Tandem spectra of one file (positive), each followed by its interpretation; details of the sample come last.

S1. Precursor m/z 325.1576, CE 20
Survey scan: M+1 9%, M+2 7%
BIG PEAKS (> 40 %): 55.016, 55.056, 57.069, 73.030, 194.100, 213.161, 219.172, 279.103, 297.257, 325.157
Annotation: Fragments with one fitting formula: 73.030 C3H5O2+, 57.069 C4H9+, 55.016 C3H3O+. No confident formula. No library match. Eluted at 670 s.

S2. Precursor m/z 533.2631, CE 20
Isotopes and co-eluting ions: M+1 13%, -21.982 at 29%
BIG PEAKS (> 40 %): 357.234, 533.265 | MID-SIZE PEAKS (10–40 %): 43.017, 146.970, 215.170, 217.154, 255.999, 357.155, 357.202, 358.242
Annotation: Tentative composition C27H42NaO9+. This scan alone may not settle the call. Eluted at 661 s.

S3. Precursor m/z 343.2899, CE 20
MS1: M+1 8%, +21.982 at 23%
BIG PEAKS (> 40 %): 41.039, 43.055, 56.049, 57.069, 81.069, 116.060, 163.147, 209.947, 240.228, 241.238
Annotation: Tentative composition C19H39N2O3+. This scan alone may not settle the call. Eluted at 669 s.
Fragment ions: 41.039 C3H5+ | 43.055 C3H7+ | 56.049 C3H6N+ | 57.069 C4H9+ | 81.069 C6H9+ | 163.147 C12H19+ | 240.228 C15H30NO+

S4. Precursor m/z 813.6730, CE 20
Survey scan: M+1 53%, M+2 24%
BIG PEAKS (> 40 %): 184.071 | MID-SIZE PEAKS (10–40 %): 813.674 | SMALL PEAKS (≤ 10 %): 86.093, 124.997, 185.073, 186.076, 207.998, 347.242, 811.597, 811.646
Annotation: Likely the lipid SM 42:2;O2 (C47H93N2O6P, [M+H]+). This scan alone may not settle the call. Eluted at 660 s.
Fragment ions: 184.071 C5H15NO4P+ | 813.674 C47H94N2O6P+ (precursor)

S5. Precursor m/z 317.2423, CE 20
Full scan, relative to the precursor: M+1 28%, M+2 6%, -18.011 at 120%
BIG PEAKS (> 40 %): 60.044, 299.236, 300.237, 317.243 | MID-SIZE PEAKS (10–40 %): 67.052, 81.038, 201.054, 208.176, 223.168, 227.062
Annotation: Tentative composition C21H33O2+. This scan alone may not settle the call. Some main peaks are unassigned, so the spectrum may be mixed. Eluted at 666 s.

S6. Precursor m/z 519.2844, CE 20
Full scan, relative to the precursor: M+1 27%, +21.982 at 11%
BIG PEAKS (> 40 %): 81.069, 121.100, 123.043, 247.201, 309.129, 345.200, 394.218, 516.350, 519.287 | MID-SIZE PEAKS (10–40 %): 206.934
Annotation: Tentative composition C27H44NaO8+. This scan alone may not settle the call. Eluted at 674 s.
Fragment ions: 81.069 C6H9+ | 123.043 C7H7O2+ | 247.201 C15H28NaO+ | 345.200 C19H30NaO4+ | 519.287 C27H44NaO8+ (precursor)

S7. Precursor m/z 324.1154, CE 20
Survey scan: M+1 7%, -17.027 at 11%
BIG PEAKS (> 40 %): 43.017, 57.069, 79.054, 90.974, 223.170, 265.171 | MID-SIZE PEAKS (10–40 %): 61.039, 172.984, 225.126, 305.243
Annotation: Fragments with one fitting formula: 57.069 C4H9+, 43.017 C2H3O+. No confident formula. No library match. Eluted at 666 s.

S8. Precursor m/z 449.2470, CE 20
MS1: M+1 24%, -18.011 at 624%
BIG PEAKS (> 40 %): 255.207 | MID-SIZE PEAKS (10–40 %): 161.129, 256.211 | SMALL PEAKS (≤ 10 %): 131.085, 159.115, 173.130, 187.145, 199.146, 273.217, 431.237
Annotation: Composition C25H37O7+; not identified further. This scan alone may not settle the call. Eluted at 658 s.
Fragment ions: 131.085 C10H11+ | 159.115 C12H15+ | 173.130 C13H17+ | 187.145 C14H19+ | 199.146 C15H19+ | 255.207 C19H27+ | 273.217 C19H29O+ | 431.237 C25H35O6+

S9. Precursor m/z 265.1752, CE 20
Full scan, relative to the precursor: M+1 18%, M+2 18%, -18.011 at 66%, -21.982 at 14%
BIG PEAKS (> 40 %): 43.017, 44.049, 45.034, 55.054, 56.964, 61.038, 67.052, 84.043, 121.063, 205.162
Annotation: Tentative composition C16H25O3+. This scan alone may not settle the call. Some main peaks are unassigned, so the spectrum may be mixed. Eluted at 659 s.

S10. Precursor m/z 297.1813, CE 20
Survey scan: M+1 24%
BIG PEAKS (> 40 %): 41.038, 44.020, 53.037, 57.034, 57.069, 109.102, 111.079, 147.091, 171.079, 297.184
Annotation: Tentative composition C20H25O2+. This scan alone may not settle the call. Eluted at 675 s.
Fragment ions: 41.038 C3H5+ | 53.037 C4H5+ | 57.034 C3H5O+ | 57.069 C4H9+ | 109.102 C8H13+ | 111.079 C7H11O+ | 171.079 C12H11O+ | 297.184 C20H25O2+ (precursor)

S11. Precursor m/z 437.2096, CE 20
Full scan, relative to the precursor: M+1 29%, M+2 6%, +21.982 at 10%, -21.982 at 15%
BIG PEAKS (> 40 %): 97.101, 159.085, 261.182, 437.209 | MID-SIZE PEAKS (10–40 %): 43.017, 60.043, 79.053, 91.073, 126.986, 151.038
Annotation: Losses from the precursor: C6H8O6 to 261.182. Fragments with one fitting formula: 97.101 C7H13+, 91.073 C4H11O2+, 60.043 C2H6NO+, 43.017 C2H3O+. No confident formula. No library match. Eluted at 671 s.

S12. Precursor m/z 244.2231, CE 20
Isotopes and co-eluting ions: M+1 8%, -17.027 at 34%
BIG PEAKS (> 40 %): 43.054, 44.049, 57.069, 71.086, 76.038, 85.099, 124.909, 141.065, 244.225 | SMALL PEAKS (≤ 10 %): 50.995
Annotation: Ion C14H30NO2+, likely [M+H]+ of C14H29NO2; structure open. This scan alone may not settle the call. Eluted at 672 s.
Fragment ions: 43.054 C3H7+ | 44.049 C2H6N+ | 57.069 C4H9+ | 71.086 C5H11+ | 76.038 C2H6NO2+ | 244.225 C14H30NO2+ (precursor)

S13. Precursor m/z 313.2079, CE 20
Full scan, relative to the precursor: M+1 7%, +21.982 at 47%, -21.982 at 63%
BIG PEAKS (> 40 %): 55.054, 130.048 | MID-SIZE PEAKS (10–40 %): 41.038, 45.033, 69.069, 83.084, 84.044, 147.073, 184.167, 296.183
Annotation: Tentative composition C16H29N2O4+. Class: Carboxylic acids and derivatives. Eluted at 660 s.
Fragment ions: 41.038 C3H5+ | 45.033 C2H5O+ | 55.054 C4H7+ | 69.069 C5H9+ | 83.084 C6H11+ | 84.044 C4H6NO+ | 130.048 C5H8NO3+ | 184.167 C11H22NO+ | 296.183 C16H26NO4+

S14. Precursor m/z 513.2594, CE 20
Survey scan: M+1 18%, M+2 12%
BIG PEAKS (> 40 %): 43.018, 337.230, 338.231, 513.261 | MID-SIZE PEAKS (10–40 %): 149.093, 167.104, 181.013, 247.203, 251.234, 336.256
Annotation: Losses from the precursor: C6H8O6 to 337.230. Fragments with one fitting formula: 43.018 C2H3O+. No confident formula. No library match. Eluted at 672 s.

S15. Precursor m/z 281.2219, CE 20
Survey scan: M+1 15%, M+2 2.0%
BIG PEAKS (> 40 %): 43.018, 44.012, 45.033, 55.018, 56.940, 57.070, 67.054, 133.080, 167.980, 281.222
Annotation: Fragments with one fitting formula: 57.070 C4H9+, 55.018 C3H3O+, 45.033 C2H5O+, 43.018 C2H3O+. No confident formula. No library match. Eluted at 668 s.

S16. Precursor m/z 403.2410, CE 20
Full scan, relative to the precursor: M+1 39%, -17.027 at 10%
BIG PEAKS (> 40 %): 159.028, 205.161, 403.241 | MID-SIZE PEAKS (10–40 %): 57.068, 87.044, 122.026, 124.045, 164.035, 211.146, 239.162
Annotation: Fragments with one fitting formula: 87.044 C4H7O2+, 57.068 C4H9+. No confident formula. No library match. Eluted at 657 s.

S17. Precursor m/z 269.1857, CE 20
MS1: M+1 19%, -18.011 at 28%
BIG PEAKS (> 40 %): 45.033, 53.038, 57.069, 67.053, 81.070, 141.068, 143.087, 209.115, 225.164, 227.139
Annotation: Tentative composition C19H25O+. This scan alone may not settle the call. Eluted at 657 s.
Fragment ions: 45.033 C2H5O+ | 53.038 C4H5+ | 57.069 C4H9+ | 67.053 C5H7+ | 81.070 C6H9+ | 141.068 C11H9+ | 225.164 C17H21+ | 227.139 C16H19O+

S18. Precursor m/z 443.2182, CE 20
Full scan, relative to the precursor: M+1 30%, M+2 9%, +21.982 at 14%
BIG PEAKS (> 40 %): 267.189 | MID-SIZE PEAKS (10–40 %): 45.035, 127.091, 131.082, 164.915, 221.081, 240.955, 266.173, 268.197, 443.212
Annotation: Losses from the precursor: C6H8O6 to 267.189. Fragments with one fitting formula: 45.035 C2H5O+. No confident formula. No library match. Eluted at 670 s.

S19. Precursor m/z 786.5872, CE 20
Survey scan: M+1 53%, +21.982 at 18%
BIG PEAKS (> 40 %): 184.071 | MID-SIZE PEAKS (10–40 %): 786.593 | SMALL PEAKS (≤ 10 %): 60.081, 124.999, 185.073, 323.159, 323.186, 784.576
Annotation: Tentative composition C44H85NO8P+. This scan alone may not settle the call. Eluted at 660 s.
Fragment ions: 184.071 C5H15NO4P+ | 786.593 C44H85NO8P+ (precursor)

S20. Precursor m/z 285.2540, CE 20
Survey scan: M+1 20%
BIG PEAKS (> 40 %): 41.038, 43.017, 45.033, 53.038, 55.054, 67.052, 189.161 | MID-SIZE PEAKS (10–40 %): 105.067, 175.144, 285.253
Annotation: Tentative composition C21H33+. This scan alone may not settle the call. Eluted at 675 s.
Fragment ions: 41.038 C3H5+ | 53.038 C4H5+ | 55.054 C4H7+ | 67.052 C5H7+ | 189.161 C14H21+ | 285.253 C21H33+ (precursor)

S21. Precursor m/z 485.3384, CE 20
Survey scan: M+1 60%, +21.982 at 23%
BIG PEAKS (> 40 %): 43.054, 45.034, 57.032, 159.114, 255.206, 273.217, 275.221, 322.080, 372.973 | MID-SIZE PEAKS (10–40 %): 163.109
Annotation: Fragments with one fitting formula: 57.032 C3H5O+, 45.034 C2H5O+, 43.054 C3H7+. No confident formula. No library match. Eluted at 664 s.

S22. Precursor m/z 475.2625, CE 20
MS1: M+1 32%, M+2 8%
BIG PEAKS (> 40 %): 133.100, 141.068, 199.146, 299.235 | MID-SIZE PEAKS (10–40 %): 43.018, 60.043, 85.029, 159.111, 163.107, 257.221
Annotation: Tentative composition C27H39O7+. This scan alone may not settle the call. Eluted at 661 s.
Fragment ions: 43.018 C2H3O+ | 85.029 C4H5O2+ | 133.100 C10H13+ | 141.068 C11H9+ | 199.146 C15H19+ | 299.235 C21H31O+

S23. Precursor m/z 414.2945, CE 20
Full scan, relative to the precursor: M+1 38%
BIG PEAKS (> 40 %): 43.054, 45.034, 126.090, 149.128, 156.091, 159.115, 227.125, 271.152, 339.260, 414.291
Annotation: Fragments with one fitting formula: 45.034 C2H5O+, 43.054 C3H7+. Candidate ion formulas, none certain: C21H40N3O5+ (91% of fragment height). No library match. Eluted at 672 s.

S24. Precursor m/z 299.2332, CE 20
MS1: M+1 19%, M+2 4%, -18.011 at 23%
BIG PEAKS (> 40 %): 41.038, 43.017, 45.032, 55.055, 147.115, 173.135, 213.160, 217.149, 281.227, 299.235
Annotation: Composition C21H31O+; not identified further. This scan alone may not settle the call. Eluted at 668 s.
Fragment ions: 41.038 C3H5+ | 43.017 C2H3O+ | 45.032 C2H5O+ | 55.055 C4H7+ | 147.115 C11H15+ | 281.227 C21H29+ | 299.235 C21H31O+ (precursor)
Possible structures for C21H30O [M+H]+ (probability): C#CC1CCC2C3CC=C4CC(O)CCC4(C)C3CCC12C (4%) | C=CC1=CCC2C3CCC4CC(=O)CCC4(C)C3CC(C)C12 (3%) | C=CC1=CCC2C3CCC4CC(=O)CCC4(C)C3CCC12C (3%) | none of these (90%)

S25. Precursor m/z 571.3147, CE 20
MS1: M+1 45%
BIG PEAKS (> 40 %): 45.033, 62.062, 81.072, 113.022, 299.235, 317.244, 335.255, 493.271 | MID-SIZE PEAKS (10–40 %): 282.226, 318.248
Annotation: Losses from the precursor: C6H6 to 493.271. Fragments with one fitting formula: 45.033 C2H5O+. No confident formula. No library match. Eluted at 666 s.

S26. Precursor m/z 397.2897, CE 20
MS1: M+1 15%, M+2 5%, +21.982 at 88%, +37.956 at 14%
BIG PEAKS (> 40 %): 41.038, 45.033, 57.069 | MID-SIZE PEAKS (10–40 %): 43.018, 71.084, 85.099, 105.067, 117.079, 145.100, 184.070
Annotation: Fragments with one fitting formula: 85.099 C6H13+, 71.084 C5H11+, 57.069 C4H9+, 45.033 C2H5O+, 43.018 C2H3O+, 41.038 C3H5+. No confident formula. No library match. Eluted at 664 s.

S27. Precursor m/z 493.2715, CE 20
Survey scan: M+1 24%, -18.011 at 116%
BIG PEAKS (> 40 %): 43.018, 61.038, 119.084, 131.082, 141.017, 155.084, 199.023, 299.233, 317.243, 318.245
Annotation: Tentative composition C27H41O8+. This scan alone may not settle the call. Eluted at 666 s.
Fragment ions: 43.018 C2H3O+ | 119.084 C9H11+ | 141.017 C6H5O4+ | 155.084 C12H11+ | 199.023 C8H7O6+ | 299.233 C21H31O+ | 317.243 C21H33O2+

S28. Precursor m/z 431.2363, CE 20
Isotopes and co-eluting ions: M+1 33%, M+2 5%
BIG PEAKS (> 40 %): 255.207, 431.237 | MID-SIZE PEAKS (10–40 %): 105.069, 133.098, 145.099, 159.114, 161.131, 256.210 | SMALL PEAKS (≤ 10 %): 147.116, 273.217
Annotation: [M+H-2H2O]+ of C25H38O8; probably Androsterone glucuronide, CC12CCC3C(CCC4CC(OC5OC(C(=O)O)C(O)C(O)C5O)CCC43C)C1CCC2=O or a near isomer. Class: Steroids and steroid derivatives. Eluted at 655 s.
Fragment ions: 105.069 C8H9+ | 145.099 C11H13+ | 147.116 C11H15+ | 159.114 C12H15+ | 161.131 C12H17+ | 255.207 C19H27+ | 273.217 C19H29O+ | 431.237 C25H35O6+ (precursor)
Possible structures for C25H38O8 [M+H-2H2O]+ (probability): Androsterone glucuronide, CC12CCC3C(CCC4CC(OC5OC(C(=O)O)C(O)C(O)C5O)CCC43C)C1CCC2=O (80%) | 5alpha-dihydrotestosterone 17-O-(beta-glucuronate), CC12CCC(=O)CC1CCC1C2CCC2(C)C(OC3OC(C(=O)O)C(O)C(O)C3O)CCC12 (6%) | none of these (14%)

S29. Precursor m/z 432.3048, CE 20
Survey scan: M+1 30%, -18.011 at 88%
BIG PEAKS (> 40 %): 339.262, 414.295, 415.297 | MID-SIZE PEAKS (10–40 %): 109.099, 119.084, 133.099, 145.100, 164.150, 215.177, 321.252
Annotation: Tentative composition C26H42NO4+. Eluted at 673 s.
Fragment ions: 109.099 C8H13+ | 119.084 C9H11+ | 133.099 C10H13+ | 145.100 C11H13+ | 215.177 C16H23+ | 414.295 C26H40NO3+

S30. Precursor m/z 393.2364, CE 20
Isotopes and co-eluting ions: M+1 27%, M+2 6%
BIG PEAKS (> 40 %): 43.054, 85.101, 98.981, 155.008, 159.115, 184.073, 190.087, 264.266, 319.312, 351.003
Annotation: Fragments with one fitting formula: 85.101 C6H13+, 43.054 C3H7+. No confident formula. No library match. Eluted at 669 s.

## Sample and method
Sample origin: Homo sapiens
Instrument: Bruker TIMS tof MS
Preparation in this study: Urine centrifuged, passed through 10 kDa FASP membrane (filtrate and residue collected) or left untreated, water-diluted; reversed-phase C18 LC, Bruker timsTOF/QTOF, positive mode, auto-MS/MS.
Extract: FASP filtrate
Material: urine
Sample metadata: sample source: Urine; factor: Metabolite peak Area; chromatography: Reversed phase; Bruker Intensity Solo 1.8 C18-2 (2.1 × 100 mm 1.8 μm 90 Å)
Dataset: Evaluation of FASP protocol for a mass spectrometry based multiomics analysis of urine sample
